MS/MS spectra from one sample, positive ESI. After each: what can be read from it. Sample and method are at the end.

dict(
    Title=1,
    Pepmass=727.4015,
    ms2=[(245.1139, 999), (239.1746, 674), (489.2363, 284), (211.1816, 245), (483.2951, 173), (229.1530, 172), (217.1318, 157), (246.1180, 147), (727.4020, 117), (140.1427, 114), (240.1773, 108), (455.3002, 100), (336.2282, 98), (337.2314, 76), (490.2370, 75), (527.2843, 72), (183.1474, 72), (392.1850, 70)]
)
Ion formula probably C37H55N6O9+. Elutes at 5.2 min.
Peak assignments: 140.1427 C9H18N+; 183.1474 C10H19N2O+; 217.1318 C13H17N2O+; 229.1530 C11H21N2O3+; 239.1746 C13H23N2O2+; 527.2843 C28H39N4O6+; 727.4020 C37H55N6O9+ (precursor)

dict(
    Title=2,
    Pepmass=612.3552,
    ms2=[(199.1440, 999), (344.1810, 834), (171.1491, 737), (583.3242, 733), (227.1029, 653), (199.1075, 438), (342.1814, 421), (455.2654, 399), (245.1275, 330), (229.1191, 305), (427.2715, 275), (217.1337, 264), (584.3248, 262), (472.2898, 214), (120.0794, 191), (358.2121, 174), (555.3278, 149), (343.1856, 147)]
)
Low-mass fragments fit 171.1491 C9H19N2O+. Elutes at 5.3 min.

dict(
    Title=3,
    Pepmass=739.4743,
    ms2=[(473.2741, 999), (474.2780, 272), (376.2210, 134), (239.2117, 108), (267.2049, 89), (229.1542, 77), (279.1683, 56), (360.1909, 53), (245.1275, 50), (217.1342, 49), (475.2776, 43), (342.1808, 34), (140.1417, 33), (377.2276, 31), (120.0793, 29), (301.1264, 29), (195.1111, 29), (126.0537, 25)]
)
Likely formula C40H62N6O7 ([M+H]+, ion C40H63N6O7+). Likely class: Polypeptides. Elutes at 6.1 min.
Peak assignments: 229.1542 C11H21N2O3+; 239.2117 C14H27N2O+; 245.1275 C14H17N2O2+; 267.2049 C15H27N2O2+; 279.1683 C15H23N2O3+; 376.2210 C20H30N3O4+

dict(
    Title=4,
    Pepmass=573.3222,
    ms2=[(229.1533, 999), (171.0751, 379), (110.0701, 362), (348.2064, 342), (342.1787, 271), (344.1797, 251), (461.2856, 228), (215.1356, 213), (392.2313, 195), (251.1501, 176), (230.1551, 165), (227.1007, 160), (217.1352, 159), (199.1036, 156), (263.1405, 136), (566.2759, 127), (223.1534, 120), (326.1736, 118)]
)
Ion formula probably C25H45N6O9+. Elutes at 5.5 min.
Peak assignments: 110.0701 C5H8N3+; 171.0751 C7H11N2O3+; 199.1036 C4H15N4O5+; 229.1533 C11H21N2O3+; 263.1405 C19H19O+; 344.1797 C15H26N3O6+; 348.2064 C22H26N3O+; 392.2313 C24H30N3O2+

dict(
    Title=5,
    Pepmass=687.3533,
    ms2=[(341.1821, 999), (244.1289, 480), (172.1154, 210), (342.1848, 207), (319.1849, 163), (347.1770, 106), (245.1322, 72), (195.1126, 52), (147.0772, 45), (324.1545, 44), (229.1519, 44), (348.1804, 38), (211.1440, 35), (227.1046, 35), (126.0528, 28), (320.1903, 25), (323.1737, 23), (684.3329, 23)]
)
Ion formula probably C34H51N6O7S+. Elutes at 5.4 min.
Peak assignments: 172.1154 C9H18NS+; 195.1126 C10H15N2O2+

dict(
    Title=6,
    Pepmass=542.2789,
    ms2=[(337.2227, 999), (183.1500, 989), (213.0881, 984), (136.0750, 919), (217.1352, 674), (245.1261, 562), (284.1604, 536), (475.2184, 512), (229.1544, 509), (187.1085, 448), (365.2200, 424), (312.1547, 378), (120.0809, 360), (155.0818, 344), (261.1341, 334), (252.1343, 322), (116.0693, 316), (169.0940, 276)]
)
Low-mass fragments fit 120.0809 C8H10N+, 116.0693 C5H10NO2+. Possible markers: 120.0809 (phenylalanine immonium). Elutes at 5.9 min.

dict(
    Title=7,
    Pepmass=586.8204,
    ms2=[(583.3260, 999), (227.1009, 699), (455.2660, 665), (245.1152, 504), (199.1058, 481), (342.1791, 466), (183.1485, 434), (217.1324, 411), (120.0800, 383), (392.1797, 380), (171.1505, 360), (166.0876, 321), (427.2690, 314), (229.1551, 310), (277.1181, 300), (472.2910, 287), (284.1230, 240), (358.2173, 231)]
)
Low-mass fragments fit 120.0800 C8H10N+. Possible markers: 120.0800 (phenylalanine immonium). Elutes at 5.4 min.

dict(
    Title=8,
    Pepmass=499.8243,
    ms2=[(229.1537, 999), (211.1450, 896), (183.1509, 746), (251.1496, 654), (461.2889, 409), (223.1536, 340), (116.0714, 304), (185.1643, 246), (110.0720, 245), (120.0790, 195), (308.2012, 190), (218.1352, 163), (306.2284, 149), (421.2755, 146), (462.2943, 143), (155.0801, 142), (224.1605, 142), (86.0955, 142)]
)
Low-mass fragments fit 86.0955 C5H12N+. Elutes at 5.3 min.

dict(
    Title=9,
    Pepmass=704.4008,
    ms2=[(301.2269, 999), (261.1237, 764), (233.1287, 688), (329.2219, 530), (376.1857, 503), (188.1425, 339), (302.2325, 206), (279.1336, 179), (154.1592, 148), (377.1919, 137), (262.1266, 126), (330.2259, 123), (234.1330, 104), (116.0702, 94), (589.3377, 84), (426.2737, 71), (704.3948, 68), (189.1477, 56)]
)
Likely formula C39H53N5O7 ([M+H]+, ion C39H54N5O7+). Likely class: Carboxylic acids and derivatives. Elutes at 6.1 min.
Peak assignments: 116.0702 C5H10NO2+; 154.1592 C10H20N+; 188.1425 C13H18N+; 233.1287 C13H17N2O2+; 279.1336 C14H19N2O4+; 301.2269 C19H29N2O+; 704.3948 C39H54N5O7+ (precursor)

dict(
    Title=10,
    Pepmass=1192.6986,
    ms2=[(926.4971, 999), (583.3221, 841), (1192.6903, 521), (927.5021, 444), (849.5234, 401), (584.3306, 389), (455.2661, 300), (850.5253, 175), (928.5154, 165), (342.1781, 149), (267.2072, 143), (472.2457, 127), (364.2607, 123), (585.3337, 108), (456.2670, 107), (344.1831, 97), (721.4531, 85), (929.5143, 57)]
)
Ion formula probably C60H94N11O14+. Elutes at 6.0 min.
Peak assignments: 364.2607 C25H34NO+; 1192.6903 C60H94N11O14+ (precursor)

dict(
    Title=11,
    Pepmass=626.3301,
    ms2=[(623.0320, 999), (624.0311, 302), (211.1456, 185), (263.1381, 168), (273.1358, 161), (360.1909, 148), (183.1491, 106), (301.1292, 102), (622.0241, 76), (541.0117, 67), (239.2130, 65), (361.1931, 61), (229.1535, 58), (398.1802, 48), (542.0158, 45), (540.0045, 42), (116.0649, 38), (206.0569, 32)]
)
Likely formula C31H43N7O7 ([M+H]+, ion C31H44N7O7+). Some main peaks are unassigned, so the spectrum may be mixed. Elutes at 6.0 min.

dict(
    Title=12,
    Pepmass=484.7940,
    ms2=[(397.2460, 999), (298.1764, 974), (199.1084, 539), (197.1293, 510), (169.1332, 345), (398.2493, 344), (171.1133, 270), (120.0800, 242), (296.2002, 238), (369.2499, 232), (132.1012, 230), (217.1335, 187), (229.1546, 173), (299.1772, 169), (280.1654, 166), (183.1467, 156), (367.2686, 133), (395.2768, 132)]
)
Low-mass fragments fit 120.0800 C8H10N+. Possible markers: 120.0800 (phenylalanine immonium). Elutes at 5.4 min.

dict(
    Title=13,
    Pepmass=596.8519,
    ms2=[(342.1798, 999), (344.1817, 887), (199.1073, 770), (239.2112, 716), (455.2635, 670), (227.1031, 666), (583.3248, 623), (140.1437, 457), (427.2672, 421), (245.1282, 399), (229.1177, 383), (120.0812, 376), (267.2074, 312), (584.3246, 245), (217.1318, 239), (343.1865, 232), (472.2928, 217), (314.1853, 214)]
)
Low-mass fragments fit 140.1437 C9H18N+, 120.0812 C8H10N+. Possible markers: 120.0812 (phenylalanine immonium). Elutes at 6.0 min.

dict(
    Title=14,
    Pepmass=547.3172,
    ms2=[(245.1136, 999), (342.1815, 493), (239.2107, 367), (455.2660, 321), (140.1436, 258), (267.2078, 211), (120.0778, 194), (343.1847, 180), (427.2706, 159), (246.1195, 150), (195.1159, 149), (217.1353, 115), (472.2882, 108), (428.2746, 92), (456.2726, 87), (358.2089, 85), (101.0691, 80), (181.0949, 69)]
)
Low-mass fragments fit 140.1436 C9H18N+, 101.0691 C4H9N2O+. Elutes at 5.9 min.

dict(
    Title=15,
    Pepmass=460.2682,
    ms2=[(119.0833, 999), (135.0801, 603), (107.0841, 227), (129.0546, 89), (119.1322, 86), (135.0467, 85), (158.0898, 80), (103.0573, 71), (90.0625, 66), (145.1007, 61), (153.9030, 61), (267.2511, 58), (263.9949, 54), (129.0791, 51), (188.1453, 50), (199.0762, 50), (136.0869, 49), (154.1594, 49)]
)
Composition C26H38NO6+; not identified further. A better scan would help confirm this. Some main peaks are unassigned, so the spectrum may be mixed. Elutes at 6.1 min.

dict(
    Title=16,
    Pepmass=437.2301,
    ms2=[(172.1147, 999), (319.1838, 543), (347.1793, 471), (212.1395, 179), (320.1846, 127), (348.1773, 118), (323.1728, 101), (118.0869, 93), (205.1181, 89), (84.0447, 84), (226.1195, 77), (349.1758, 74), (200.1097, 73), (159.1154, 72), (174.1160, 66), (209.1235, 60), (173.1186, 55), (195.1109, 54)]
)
Low-mass fragments fit 84.0447 C4H6NO+. Elutes at 5.7 min.

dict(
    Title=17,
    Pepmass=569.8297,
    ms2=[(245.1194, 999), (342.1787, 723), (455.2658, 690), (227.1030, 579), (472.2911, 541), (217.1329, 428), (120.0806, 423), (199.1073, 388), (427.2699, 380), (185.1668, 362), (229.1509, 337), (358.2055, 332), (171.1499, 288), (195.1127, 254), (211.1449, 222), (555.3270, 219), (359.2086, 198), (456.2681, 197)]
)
Low-mass fragments fit 120.0806 C8H10N+. Possible markers: 120.0806 (phenylalanine immonium). Elutes at 5.2 min.

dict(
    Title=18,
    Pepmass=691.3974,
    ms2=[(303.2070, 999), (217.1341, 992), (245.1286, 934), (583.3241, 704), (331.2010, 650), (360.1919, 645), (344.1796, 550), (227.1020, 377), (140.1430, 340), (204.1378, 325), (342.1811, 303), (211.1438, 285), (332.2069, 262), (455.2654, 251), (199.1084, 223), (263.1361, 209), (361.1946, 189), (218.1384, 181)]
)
Low-mass fragments fit 140.1430 C9H18N+. Elutes at 5.8 min.

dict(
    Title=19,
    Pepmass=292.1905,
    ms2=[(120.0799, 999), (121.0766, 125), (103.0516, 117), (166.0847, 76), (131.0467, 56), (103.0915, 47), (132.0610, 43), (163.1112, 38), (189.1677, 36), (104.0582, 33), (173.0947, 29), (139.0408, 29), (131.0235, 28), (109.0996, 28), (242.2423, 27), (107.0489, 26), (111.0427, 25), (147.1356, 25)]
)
[M+H]+ of C17H25NO3; best candidate, uncertain: Phe-C8:0, CCCCCCCC(=O)NC(Cc1ccccc1)C(=O)O. Likely class: Carboxylic acids and derivatives. Elutes at 6.1 min.
Candidates for C17H25NO3 [M+H]+, with the chance of each: Phe-C8:0, CCCCCCCC(=O)NC(Cc1ccccc1)C(=O)O, p=0.59; other, p=0.41
Peak assignments: 120.0799 C8H10N+; 166.0847 C9H12NO2+

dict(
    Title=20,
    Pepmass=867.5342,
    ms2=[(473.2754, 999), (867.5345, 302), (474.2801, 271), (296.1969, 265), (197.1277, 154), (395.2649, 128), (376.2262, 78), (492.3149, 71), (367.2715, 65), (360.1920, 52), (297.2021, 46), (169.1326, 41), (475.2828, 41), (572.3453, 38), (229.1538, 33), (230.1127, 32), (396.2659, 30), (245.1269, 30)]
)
Likely formula C45H70N8O9 ([M+H]+, ion C45H71N8O9+). Elutes at 5.4 min.
Peak assignments: 169.1326 C9H17N2O+; 197.1277 C10H17N2O2+; 367.2715 C24H35N2O+; 867.5345 C45H71N8O9+ (precursor)

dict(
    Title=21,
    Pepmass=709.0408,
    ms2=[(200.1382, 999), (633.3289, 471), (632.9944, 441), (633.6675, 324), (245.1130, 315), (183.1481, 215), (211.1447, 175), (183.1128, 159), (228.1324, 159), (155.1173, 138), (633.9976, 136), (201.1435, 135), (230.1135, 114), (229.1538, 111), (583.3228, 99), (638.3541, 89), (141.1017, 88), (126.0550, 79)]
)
Low-mass fragments fit 126.0550 C6H8NO2+. Elutes at 5.6 min.

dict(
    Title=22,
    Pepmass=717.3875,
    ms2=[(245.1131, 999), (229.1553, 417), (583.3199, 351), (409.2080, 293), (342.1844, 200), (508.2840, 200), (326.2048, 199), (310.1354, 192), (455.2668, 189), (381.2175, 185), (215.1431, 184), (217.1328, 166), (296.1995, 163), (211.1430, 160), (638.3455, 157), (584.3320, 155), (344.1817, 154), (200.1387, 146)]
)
No confident match or formula. Elutes at 5.6 min.

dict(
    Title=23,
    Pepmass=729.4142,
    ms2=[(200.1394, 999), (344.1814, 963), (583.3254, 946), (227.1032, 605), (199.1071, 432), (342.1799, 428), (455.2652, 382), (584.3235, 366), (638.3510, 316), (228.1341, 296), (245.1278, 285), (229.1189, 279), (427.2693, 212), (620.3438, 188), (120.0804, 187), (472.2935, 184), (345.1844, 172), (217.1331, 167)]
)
Mass differences fit C3H9NO2 to 638.3510. Low-mass fragments fit 120.0804 C8H10N+. Possible markers: 120.0804 (phenylalanine immonium). Elutes at 5.8 min.

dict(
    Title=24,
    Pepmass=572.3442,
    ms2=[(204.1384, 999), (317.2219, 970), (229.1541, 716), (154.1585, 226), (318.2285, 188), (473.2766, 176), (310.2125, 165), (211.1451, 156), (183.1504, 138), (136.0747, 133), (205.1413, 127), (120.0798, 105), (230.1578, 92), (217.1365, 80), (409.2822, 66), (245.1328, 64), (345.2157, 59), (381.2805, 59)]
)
Low-mass fragments fit 154.1585 C10H20N+, 120.0798 C8H10N+. Elutes at 5.9 min.

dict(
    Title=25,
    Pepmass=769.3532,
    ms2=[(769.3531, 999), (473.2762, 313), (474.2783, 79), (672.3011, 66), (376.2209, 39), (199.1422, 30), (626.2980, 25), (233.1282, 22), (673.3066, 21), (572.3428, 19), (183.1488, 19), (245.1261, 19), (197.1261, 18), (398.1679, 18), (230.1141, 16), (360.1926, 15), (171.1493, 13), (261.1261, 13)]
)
Likely formula C39H50N6O9 ([M+Na]+, ion C39H50N6NaO9+). Likely class: Polypeptides. This ion alone may not settle the call. Elutes at 5.3 min.
Peak assignments: 171.1493 C9H19N2O+; 183.1488 C10H19N2O+; 199.1422 C10H19N2O2+; 769.3531 C39H50N6NaO9+ (precursor)

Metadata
Sample origin: Staphylococcus aureus
Instrument: impact
Sample: medium: CA-MHB; method: positive polarity, MS2; strain: LAC; time: 3.5 h
Title: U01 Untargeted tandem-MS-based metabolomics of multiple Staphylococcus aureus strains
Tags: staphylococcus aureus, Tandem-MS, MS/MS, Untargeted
